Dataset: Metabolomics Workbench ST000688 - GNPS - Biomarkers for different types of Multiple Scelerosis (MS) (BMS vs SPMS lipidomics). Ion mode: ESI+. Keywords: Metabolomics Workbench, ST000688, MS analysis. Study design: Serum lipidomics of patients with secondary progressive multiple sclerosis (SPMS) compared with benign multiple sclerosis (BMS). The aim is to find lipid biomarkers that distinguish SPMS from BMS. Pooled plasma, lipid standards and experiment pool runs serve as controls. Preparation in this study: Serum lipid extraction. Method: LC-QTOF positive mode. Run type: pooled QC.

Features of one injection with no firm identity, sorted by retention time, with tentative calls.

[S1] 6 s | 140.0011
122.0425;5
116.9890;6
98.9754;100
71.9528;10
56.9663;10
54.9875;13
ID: Reads as inorganic or metal-containing ion. Estimated probability 0.80.

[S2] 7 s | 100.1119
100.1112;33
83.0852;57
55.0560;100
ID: Composition C6H14N+; not identified further. A better scan would help confirm this. Some main peaks are unassigned, so the spectrum may be mixed.

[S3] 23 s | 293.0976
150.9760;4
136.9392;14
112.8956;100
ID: Reads as inorganic or metal-containing ion. Estimated probability 0.80.

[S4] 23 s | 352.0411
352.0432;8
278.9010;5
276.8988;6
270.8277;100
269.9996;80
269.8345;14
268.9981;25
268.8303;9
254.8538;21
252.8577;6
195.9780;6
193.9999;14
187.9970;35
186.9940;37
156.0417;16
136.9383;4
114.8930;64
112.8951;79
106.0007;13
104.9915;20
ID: Ion formula probably C14H14N3O4S2+. Some main peaks are unassigned, so the spectrum may be mixed.

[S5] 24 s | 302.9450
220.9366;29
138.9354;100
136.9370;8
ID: Reads as inorganic or metal-containing ion. Estimated probability 0.80.

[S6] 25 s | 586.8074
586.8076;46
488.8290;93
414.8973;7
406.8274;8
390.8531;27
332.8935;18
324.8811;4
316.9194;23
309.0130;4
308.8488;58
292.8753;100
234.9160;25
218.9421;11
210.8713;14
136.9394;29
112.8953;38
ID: Reads as inorganic or metal-containing ion. Estimated probability 0.80.

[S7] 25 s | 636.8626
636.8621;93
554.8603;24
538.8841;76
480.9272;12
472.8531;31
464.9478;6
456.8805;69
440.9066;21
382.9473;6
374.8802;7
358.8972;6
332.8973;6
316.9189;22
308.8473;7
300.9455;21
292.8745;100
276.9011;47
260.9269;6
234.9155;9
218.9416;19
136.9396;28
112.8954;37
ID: Reads as inorganic or metal-containing ion. Estimated probability 0.80.

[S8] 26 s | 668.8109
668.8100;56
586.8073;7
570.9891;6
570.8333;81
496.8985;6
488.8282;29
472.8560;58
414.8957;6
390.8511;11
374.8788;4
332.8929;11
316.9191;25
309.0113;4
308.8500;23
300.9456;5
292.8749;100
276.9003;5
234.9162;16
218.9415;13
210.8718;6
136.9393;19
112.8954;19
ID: Reads as inorganic or metal-containing ion. Estimated probability 0.80.

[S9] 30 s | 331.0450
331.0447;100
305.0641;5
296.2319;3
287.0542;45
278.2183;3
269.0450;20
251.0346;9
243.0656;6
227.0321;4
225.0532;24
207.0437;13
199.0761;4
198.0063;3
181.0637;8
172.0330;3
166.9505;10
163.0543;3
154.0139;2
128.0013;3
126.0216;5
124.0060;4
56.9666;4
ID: Likely calcium adduct ion: CaC10H15N2O8+. Estimated probability 0.79.

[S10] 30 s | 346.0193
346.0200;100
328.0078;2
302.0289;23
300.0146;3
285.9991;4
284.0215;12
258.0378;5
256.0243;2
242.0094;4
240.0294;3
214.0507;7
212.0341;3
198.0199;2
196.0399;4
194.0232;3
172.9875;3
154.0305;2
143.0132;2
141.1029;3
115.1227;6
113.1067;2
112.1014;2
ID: Reads as metal adduct ion. Estimated probability 0.65.

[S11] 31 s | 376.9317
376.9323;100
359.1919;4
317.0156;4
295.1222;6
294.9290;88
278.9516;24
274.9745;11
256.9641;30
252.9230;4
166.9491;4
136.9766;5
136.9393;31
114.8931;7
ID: Reads as inorganic or metal-containing ion. Estimated probability 0.80.

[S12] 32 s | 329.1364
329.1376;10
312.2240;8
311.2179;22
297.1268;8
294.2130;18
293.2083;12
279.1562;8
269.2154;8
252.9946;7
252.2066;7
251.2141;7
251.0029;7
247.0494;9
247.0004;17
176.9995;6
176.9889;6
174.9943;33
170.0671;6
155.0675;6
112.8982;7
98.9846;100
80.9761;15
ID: Ion formula probably C12H26O8P+.

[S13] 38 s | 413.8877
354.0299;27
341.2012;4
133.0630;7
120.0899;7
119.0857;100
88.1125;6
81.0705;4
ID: Small ions: 119.0857 C9H11+, 88.1125 C5H14N+. No confident formula. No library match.

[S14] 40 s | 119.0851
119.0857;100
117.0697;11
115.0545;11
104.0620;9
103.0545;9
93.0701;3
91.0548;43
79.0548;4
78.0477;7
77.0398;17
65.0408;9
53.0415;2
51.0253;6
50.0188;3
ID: Composition C9H11+; not identified further.

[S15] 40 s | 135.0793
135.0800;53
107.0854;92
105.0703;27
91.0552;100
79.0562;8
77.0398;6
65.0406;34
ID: Small ions: 107.0854 C8H11+, 105.0703 C8H9+. No confident formula. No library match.

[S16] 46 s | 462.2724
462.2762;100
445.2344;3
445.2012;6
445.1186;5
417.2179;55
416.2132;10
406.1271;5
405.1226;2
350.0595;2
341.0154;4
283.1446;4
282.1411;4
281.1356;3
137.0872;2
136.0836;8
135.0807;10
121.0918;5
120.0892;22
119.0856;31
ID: Small ions: 135.0807 C9H11O+, 119.0856 C9H11+. No confident formula. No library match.

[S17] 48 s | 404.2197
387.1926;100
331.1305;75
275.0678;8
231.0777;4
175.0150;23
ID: Reads as metal adduct ion. Estimated probability 0.57.

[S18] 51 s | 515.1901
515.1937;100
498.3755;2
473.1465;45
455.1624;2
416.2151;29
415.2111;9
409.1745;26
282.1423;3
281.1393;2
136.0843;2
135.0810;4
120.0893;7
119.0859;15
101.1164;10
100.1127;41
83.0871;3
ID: Small ions: 135.0810 C9H11O+, 119.0859 C9H11+, 100.1127 C6H14N+. No confident formula. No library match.

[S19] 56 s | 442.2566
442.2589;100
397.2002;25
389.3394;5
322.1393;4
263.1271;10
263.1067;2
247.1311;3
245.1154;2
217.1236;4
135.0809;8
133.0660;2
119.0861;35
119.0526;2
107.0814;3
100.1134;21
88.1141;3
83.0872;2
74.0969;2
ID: Small ions: 135.0809 C9H11O+, 119.0861 C9H11+, 107.0814 C3H11N2O2+, 74.0969 C4H12N+. No confident formula. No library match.

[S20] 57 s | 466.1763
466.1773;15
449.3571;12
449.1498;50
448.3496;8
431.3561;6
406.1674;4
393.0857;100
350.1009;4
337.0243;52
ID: Neutral losses: NH3 to 449.1498. Candidate ion formulas, none certain: C19H34NO8P2+ (67% of fragment height). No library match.

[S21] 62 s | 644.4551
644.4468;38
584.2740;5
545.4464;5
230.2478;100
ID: Candidate ion formulas, none certain: C38H62NO7+ (61% of fragment height). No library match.

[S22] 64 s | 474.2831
457.2868;9
457.2598;64 = C27H37O6+ (loss of NH3)
456.3683;12
439.2491;65 = C27H35O5+ (loss of H2O + NH3)
438.3426;11
415.2373;16 = C24H33NO5+•
415.2093;23 = C24H31O6+ (loss of C3H9N)
397.2036;7
377.3272;17
341.2603;7
323.2594;7 = C20H35O3+
263.1279;36 = C15H19O4+
261.1122;26 = C15H17O4+
199.1096;15
161.1315;30
135.0797;23 = C9H11O+
133.1008;22 = C10H13+
129.0512;8
119.0859;100 = C9H11+
88.1114;9
60.0672;8
59.0617;90
ID: Ion formula probably C27H40NO6+. Estimated probability 0.61.
